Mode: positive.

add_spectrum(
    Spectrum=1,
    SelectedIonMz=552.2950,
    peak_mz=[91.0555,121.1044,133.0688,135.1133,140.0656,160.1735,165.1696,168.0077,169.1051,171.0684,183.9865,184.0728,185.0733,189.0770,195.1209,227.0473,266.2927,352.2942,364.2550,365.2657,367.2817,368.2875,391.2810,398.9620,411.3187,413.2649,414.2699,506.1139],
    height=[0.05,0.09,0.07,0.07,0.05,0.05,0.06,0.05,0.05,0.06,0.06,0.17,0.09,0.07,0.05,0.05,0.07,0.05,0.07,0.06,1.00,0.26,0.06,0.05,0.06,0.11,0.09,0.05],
    ann=["","","","","","","","","","","","C5H15NO4P+","","","C8H19O5+","","","C18H43NO3P+","","C22H37O4+","C22H39O4+","","C24H39O4+","","","C19H42O7P+","",""]
)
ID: Tentatively the lipid PS 19:1 (C25H46NO10P, [M+H]+). Confidence 0.58. Retention 385 s.

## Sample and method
Species: Homo sapiens
Mass spectrometer: maXis
Sample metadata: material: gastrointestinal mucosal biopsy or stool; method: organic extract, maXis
Data set: Human dataset
